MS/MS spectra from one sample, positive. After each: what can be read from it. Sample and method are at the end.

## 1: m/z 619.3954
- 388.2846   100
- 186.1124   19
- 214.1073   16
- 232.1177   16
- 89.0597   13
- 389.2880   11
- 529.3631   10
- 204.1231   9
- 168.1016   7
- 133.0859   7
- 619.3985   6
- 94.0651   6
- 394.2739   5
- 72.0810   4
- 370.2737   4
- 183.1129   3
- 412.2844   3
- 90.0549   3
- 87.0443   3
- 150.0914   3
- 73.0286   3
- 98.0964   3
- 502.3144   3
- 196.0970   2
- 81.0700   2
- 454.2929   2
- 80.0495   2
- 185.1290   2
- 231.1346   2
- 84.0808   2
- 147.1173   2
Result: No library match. Tentative formulas, best first: C34H55N2O8+ 0.39. Fragments with one fitting formula: 94.0651 C6H8N+, 89.0597 C4H9O2+. Eluted at 270 s.

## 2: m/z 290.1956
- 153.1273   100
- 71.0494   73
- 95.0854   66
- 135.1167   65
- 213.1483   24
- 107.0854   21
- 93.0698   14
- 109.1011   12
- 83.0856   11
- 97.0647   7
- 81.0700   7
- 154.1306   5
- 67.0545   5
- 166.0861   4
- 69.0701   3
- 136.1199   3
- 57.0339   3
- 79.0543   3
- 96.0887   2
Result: Likely formula C14H24O5 ([M+NH4]+, ion C14H28NO5+). Eluted at 270 s.
Peaks: 213.1483 C12H21O3+ (loss of C2H7NO2); 153.1273 C10H17O+; 135.1167 C10H15+; 109.1011 C8H13+; 107.0854 C8H11+; 97.0647 C6H9O+; 95.0854 C7H11+; 93.0698 C7H9+; 83.0856 C6H11+; 81.0700 C6H9+; 71.0494 C4H7O+; 67.0545 C5H7+

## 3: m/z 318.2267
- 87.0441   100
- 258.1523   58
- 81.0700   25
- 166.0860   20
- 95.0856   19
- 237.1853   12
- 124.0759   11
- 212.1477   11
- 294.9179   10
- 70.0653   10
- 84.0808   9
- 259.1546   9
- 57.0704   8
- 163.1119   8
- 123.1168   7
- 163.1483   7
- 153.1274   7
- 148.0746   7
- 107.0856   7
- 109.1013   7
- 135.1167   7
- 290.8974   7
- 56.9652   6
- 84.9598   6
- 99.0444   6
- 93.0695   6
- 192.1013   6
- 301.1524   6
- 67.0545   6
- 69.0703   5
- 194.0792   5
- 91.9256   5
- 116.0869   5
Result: Likely formula C16H28O5 ([M+NH4]+, ion C16H32NO5+). A better scan would help confirm this. Eluted at 271 s.
Peaks: 237.1853 C15H25O2+ (loss of CH7NO3); 166.0860 C9H12NO2+; 163.1483 C12H19+; 163.1119 C11H15O+; 153.1274 C10H17O+; 135.1167 C10H15+; 123.1168 C9H15+; 109.1013 C8H13+; 107.0856 C8H11+; 99.0444 C5H7O2+; 95.0856 C7H11+; 93.0695 C7H9+; 87.0441 C4H7O2+; 81.0700 C6H9+; 69.0703 C5H9+; 67.0545 C5H7+; 57.0704 C4H9+

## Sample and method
Sample origin: Homo sapiens
MS platform: Q Exactive
Study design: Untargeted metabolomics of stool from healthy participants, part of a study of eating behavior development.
Clinical group: healthy
Material: stool
Method: C18 RP-UHPLC, Q Exactive, positive mode
Extract: ethanol-water (9:1)
Study: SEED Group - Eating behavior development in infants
